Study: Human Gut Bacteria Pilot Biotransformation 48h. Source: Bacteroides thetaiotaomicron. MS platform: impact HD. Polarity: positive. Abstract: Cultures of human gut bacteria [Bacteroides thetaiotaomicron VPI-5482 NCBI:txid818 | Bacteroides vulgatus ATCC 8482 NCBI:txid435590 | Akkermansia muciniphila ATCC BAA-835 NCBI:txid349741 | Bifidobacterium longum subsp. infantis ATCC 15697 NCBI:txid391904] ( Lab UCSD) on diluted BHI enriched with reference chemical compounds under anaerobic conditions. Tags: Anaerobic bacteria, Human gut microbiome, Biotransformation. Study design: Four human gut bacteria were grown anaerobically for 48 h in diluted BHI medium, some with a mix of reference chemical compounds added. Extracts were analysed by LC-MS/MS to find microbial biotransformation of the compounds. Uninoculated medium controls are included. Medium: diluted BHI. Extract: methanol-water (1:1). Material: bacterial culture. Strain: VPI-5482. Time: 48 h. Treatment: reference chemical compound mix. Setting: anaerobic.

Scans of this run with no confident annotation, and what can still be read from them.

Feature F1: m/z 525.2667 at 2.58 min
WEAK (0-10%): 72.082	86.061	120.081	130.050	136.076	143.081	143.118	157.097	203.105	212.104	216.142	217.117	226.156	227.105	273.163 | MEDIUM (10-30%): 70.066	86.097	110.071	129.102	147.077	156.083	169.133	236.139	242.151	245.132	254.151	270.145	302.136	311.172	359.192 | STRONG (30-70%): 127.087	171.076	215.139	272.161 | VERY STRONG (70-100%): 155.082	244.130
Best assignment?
Likely formula C23H36N6O8 ([M+H]+, ion C23H37N6O8+). This scan alone may not settle the call.
Peak assignments: 70.066: C4H8N+ | 72.082: C4H10N+ | 86.061: C4H8NO+ | 86.097: C5H12N+ | 110.071: C5H8N3+ | 120.081: C8H10N+ | 127.087: C6H11N2O+ | 129.102: C6H13N2O+ | 130.050: C5H8NO3+ | 136.076: C8H10NO+ | 143.081: C6H11N2O2+ | 143.118: C7H15N2O+ | 147.077: C5H11N2O3+ | 155.082: C7H11N2O2+ | 157.097: C7H13N2O2+ | 169.133: C9H17N2O+ | 171.076: C7H11N2O3+ | 203.105: C9H11N6+ | 212.104: C9H14N3O3+ | 215.139: C10H19N2O3+ | 217.117: C9H17N2O4+ | 236.139: C12H18N3O2+ | 242.151: C11H20N3O3+ | 244.130: C10H18N3O4+ | 254.151: C14H22O4+• | 270.145: C12H20N3O4+ | 272.161: C12H22N3O4+ | 311.172: C14H23N4O4+ | 359.192: C15H27N4O6+ (C8H10N2O2 lost)

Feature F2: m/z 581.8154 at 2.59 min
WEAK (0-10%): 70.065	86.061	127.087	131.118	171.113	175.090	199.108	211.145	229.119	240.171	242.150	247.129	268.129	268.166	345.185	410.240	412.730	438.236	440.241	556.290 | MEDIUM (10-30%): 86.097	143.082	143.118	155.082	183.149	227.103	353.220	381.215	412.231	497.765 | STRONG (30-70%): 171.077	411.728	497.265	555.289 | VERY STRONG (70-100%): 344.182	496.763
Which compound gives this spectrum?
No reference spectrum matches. No formula scored well. By mass alone: 171.113 C8H15N2O2+, 171.077 C7H11N2O3+, 155.082 C7H11N2O2+, 143.118 C7H15N2O+, 143.082 C6H11N2O2+, 131.118 C6H15N2O+, 127.087 C6H11N2O+, 86.097 C5H12N+, 86.061 C4H8NO+, 70.065 C4H8N+.

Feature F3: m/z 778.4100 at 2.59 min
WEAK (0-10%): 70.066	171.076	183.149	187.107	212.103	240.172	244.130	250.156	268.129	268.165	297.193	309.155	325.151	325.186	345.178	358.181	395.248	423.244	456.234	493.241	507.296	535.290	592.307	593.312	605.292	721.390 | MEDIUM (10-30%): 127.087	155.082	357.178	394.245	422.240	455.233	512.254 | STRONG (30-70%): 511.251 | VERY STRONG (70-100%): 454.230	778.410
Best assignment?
Likely formula C35H55N9O11 ([M+H]+, ion C35H56N9O11+).
Peak assignments: 127.087: C6H11N2O+ | 155.082: C7H11N2O2+ | 183.149: C10H19N2O+ | 187.107: C8H15N2O3+ | 250.156: C13H20N3O2+ | 268.129: C12H18N3O4+ | 511.251: C22H35N6O8+ | 778.410: C35H56N9O11+ (precursor)
Ranked candidates for C35H55N9O11 [M+H]+: CC(C)CC(NC(=O)C1CCCN1C(=O)CN)C(=O)NCC(=O)N1CCCC1C(=O)N1CC(O)CC1C(=O)NCC(=O)N1CCCC1C(=O)NC(C)C(=O)O (in silico), p=11% | not listed, p=89%

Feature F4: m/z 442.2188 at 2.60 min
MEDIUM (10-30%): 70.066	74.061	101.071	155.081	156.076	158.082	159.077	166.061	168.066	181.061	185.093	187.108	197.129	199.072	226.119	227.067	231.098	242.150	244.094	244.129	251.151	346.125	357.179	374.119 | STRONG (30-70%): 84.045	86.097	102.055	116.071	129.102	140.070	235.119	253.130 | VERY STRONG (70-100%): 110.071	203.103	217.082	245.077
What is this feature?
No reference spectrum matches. Tentative formulas, best first: C20H32N3O8+ 0.47. By mass alone: 168.066 C8H10NO3+, 158.082 C7H12NO3+, 156.076 C6H10N3O2+, 155.081 C7H11N2O2+, 140.070 C7H10NO2+, 129.102 C6H13N2O+, 116.071 C5H10NO2+, 110.071 C5H8N3+, 102.055 C4H8NO2+, 101.071 C4H9N2O+, 86.097 C5H12N+, 84.045 C4H6NO+. Often a marker: 110.071 (histidine immonium), 86.097 (leucine or isoleucine immonium), 84.045 (glutamate or glutamine fragment); isomers are possible.

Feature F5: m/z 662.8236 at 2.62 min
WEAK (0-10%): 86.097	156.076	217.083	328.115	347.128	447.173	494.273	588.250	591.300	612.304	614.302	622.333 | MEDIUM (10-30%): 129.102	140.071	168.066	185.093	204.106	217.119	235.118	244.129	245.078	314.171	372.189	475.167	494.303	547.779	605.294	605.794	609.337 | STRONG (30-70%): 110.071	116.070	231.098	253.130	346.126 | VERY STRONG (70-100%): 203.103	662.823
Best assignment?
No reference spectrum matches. No formula scored well. By mass alone: 140.071 C7H10NO2+, 129.102 C6H13N2O+, 116.070 C5H10NO2+, 110.071 C5H8N3+, 86.097 C5H12N+. Often a marker: 110.071 (histidine immonium); isomers are possible.

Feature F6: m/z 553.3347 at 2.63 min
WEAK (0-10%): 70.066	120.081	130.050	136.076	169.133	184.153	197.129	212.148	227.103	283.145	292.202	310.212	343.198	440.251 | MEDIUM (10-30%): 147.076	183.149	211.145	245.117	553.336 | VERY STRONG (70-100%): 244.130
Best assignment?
Tentatively CC(C)CC(N)C(=O)N1CCCC1C(=O)NC(C(=O)N1CCCC1C(=O)NC(CCC(N)=O)C(=O)O)C(C)C or a related isomer (C26H44N6O7, [M+H]+).
Peak assignments: 70.066: C4H8N+ | 120.081: C8H10N+ | 136.076: C8H10NO+ | 147.076: C5H11N2O3+ | 183.149: C10H19N2O+ | 211.145: C11H19N2O2+ | 227.103: C10H15N2O4+ | 244.130: C10H18N3O4+ | 245.117: C15H17O3+ | 310.212: C16H28N3O3+ | 553.336: C26H45N6O7+ (precursor)
Ranked candidates for C26H44N6O7 [M+H]+: CC(C)CC(N)C(=O)N1CCCC1C(=O)NC(C(=O)N1CCCC1C(=O)NC(CCC(N)=O)C(=O)O)C(C)C, p=52% | not listed, p=48%

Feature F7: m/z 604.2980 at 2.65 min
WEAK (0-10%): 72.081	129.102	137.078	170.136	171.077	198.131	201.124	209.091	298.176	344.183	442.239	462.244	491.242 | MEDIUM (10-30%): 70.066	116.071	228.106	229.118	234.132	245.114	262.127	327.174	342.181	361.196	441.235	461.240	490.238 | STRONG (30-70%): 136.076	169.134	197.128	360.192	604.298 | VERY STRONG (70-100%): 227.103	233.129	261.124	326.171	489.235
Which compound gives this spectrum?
[M+H]+ of C29H41N5O9; probably beta-casochemotide-1, CC(C)C(NC(=O)C1CCCN1C(=O)C(N)Cc1ccc(O)cc1)C(=O)NC(CCC(=O)O)C(=O)N1CCCC1C(=O)O or a near isomer. Class: Polypeptides.
Peak assignments: 70.066: C4H8N+ | 72.081: C4H10N+ | 116.071: C5H10NO2+ | 129.102: C6H13N2O+ | 136.076: C8H10NO+ | 169.134: C9H17N2O+ | 171.077: C7H11N2O3+ | 197.128: C10H17N2O2+ | 209.091: C10H13N2O3+ | 227.103: C10H15N2O4+ | 229.118: C10H17N2O4+ | 233.129: C13H17N2O2+ | 245.114: C10H17N2O5+ | 261.124: C14H17N2O3+ | 298.176: C14H24N3O4+ | 326.171: C15H24N3O5+ | 342.181: C19H24N3O3+ | 360.192: C19H26N3O4+ | 461.240: C23H33N4O6+ (C6H9NO3 lost) | 489.235: C24H33N4O7+ (C5H9NO2 lost) | 604.298: C29H42N5O9+ (precursor)
Ranked candidates for C29H41N5O9 [M+H]+: beta-casochemotide-1, CC(C)C(NC(=O)C1CCCN1C(=O)C(N)Cc1ccc(O)cc1)C(=O)NC(CCC(=O)O)C(=O)N1CCCC1C(=O)O, p=74% | not listed, p=26%

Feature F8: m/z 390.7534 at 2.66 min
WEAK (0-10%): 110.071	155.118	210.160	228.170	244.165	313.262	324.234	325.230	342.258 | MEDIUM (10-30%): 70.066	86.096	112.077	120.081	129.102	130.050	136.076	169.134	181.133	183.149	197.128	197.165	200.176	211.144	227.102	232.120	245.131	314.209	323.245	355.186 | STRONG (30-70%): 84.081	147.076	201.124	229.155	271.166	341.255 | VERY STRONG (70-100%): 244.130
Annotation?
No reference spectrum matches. No formula scored well. By mass alone: 169.134 C9H17N2O+, 155.118 C8H15N2O+, 147.076 C5H11N2O3+, 130.050 C5H8NO3+, 120.081 C8H10N+, 110.071 C5H8N3+, 86.096 C5H12N+, 84.081 C5H10N+. Often a marker: 84.081 (lysine or pipecolate immonium); isomers are possible.

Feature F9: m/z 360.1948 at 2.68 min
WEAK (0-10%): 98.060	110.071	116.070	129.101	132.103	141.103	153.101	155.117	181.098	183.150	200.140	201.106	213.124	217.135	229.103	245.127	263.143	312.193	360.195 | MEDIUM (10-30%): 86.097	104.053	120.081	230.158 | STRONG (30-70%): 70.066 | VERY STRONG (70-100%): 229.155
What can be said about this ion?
Tentatively Met-Pro-Ile, CCC(C)C(NC(=O)C1CCCN1C(=O)C(N)CCSC)C(=O)O or a related isomer (C16H29N3O4S, [M+H]+).
Peak assignments: 70.066: C4H8N+ | 86.097: C5H12N+ | 104.053: C4H10NS+ | 116.070: C5H10NO2+ | 120.081: C8H10N+ | 129.101: C6H13N2O+ | 183.150: C10H19N2O+ (C6H11NO3S lost) | 201.106: C9H17N2OS+ (C7H13NO3 lost) | 213.124: C10H17N2O3+ (C6H13NOS lost) | 229.155: C11H21N2O3+ (C5H9NOS lost) | 360.195: C16H30N3O4S+ (precursor)
Ranked candidates for C16H29N3O4S [M+H]+: Met-Pro-Ile, CCC(C)C(NC(=O)C1CCCN1C(=O)C(N)CCSC)C(=O)O, p=11% | Met-Pro-Leu, CSCCC(N)C(=O)N1CCCC1C(=O)NC(CC(C)C)C(=O)O, p=5% | not listed, p=84%

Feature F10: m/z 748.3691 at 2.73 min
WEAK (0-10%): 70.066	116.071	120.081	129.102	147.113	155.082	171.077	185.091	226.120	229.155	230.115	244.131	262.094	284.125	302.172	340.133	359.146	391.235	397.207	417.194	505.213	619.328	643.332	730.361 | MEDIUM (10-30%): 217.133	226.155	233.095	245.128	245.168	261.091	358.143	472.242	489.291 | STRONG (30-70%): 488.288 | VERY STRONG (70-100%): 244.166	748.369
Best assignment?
[M+H]+ of C35H53N7O9S; probably CSCCC(NC(=O)C(N)CCC(=O)O)C(=O)N1CCCC1C(=O)NC(Cc1ccccc1)C(=O)N1CCCC1C(=O)NC(CCCCN)C(=O)O or a near isomer. Class: Polypeptides.
Peak assignments: 70.066: C4H8N+ | 116.071: C5H10NO2+ | 129.102: C6H13N2O+ | 147.113: C6H15N2O2+ | 171.077: C7H11N2O3+ | 217.133: C11H15N5+• | 226.155: C11H20N3O2+ | 229.155: C11H21N2O3+ | 244.131: C11H14N7+ | 244.166: C11H22N3O3+ | 245.128: C14H17N2O2+ | 391.235: C20H31N4O4+ | 619.328: C30H47N6O6S+ (C5H7NO3 lost) | 730.361: C35H52N7O8S+ (H2O lost)
Ranked candidates for C35H53N7O9S [M+H]+: CSCCC(NC(=O)C(N)CCC(=O)O)C(=O)N1CCCC1C(=O)NC(Cc1ccccc1)C(=O)N1CCCC1C(=O)NC(CCCCN)C(=O)O, p=74% | not listed, p=26%

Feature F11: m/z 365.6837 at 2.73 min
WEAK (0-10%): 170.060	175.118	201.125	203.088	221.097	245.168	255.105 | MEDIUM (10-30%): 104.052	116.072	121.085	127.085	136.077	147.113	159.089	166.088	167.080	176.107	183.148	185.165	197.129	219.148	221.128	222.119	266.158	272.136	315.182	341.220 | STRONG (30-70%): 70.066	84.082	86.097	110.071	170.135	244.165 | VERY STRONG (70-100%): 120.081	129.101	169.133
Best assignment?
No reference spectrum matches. No formula scored well. By mass alone: 120.081 C8H10N+, 110.071 C5H8N3+, 86.097 C5H12N+. Often a marker: 120.081 (phenylalanine immonium), 110.071 (histidine immonium), 86.097 (leucine or isoleucine immonium); isomers are possible.

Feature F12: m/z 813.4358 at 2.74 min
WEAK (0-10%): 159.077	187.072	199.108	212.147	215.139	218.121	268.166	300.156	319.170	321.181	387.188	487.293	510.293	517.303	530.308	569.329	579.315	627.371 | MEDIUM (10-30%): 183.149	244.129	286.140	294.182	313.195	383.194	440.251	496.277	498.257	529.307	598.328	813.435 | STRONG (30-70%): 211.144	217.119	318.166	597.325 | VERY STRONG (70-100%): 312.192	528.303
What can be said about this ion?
Likely formula C36H60N8O13 ([M+H]+, ion C36H61N8O13+).
Peak assignments: 159.077: C6H11N2O3+ | 183.149: C10H19N2O+ | 187.072: C7H11N2O4+ | 199.108: C9H15N2O3+ | 211.144: C11H19N2O2+ | 215.139: C10H19N2O3+ | 217.119: C9H17N2O4+ | 244.129: C10H18N3O4+ | 268.166: C13H22N3O3+ | 294.182: C15H24N3O3+ | 813.435: C36H61N8O13+ (precursor)

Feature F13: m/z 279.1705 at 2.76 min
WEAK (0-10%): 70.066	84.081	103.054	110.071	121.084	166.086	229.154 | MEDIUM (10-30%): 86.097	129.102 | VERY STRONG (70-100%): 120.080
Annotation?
Tentatively 2-[[(2S)-2-amino-3-phenylpropanoyl]amino]hexanoic acid, CCCCC(NC(=O)C(N)Cc1ccccc1)C(=O)O or a related isomer (C15H22N2O3, [M+H]+). Class: Carboxylic acids and derivatives.
Peak assignments: 70.066: C4H8N+ | 84.081: C5H10N+ (C10H13NO3 lost) | 86.097: C5H12N+ (C10H11NO3 lost) | 103.054: C8H7+ (C7H16N2O3 lost) | 120.080: C8H10N+ (C7H13NO3 lost) | 129.102: C6H13N2O+ (C9H10O2 lost)

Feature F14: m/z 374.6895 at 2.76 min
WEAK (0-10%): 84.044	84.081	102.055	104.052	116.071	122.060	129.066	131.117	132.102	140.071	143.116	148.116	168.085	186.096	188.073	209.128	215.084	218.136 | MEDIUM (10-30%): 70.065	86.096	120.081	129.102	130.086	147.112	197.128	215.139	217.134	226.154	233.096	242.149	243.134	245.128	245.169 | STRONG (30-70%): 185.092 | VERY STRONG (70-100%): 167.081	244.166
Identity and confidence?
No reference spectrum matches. No formula scored well. By mass alone: 167.081 C8H11N2O2+, 147.112 C6H15N2O2+, 132.102 C6H14NO2+, 130.086 C6H12NO2+, 129.102 C6H13N2O+, 120.081 C8H10N+, 102.055 C4H8NO2+, 86.096 C5H12N+, 84.081 C5H10N+, 84.044 C4H6NO+, 70.065 C4H8N+. Often a marker: 86.096 (leucine or isoleucine immonium), 70.065 (proline immonium); isomers are possible.

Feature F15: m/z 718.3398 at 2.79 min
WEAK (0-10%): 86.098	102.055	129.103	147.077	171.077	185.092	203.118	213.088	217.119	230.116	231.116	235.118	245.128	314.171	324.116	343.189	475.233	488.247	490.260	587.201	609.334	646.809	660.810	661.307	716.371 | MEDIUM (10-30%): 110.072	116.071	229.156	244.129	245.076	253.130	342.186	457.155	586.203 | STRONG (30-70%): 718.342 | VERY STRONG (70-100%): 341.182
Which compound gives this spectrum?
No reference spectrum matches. No formula scored well. By mass alone: 171.077 C7H11N2O3+, 110.072 C5H8N3+, 102.055 C4H8NO2+. Often a marker: 110.072 (histidine immonium); isomers are possible.

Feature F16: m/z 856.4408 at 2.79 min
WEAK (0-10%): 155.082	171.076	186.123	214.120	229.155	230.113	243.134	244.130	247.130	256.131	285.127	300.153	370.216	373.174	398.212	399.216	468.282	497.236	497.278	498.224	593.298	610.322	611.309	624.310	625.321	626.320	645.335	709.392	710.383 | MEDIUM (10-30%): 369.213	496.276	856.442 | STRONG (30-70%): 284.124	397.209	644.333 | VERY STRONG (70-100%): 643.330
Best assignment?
Likely formula C37H61N9O14 ([M+H]+, ion C37H62N9O14+). Class: Carboxylic acids and derivatives.
Peak assignments: 155.082: C7H11N2O2+ | 186.123: C8H16N3O2+ | 229.155: C11H21N2O3+ | 230.113: C9H16N3O4+ | 244.130: C11H14N7+ | 610.322: C31H48NO11+ | 856.442: C37H62N9O14+ (precursor)
Ranked candidates for C37H61N9O14 [M+H]+: CCC(C)C(NC(=O)C(CCC(=O)O)NC(=O)CNC(=O)C1CCCN1C(=O)C(NC(=O)C(N)CC(N)=O)C(C)C)C(=O)NC(C(=O)NC(CCC(=O)O)C(=O)O)C(C)C (in silico), p=7% | CC(C)CC(NC(=O)C(CCC(=O)O)NC(=O)CNC(=O)C1CCCN1C(=O)C(NC(=O)C(N)CC(N)=O)C(C)C)C(=O)NC(C(=O)NC(CCC(=O)O)C(=O)O)C(C)C (in silico), p=4% | not listed, p=89%
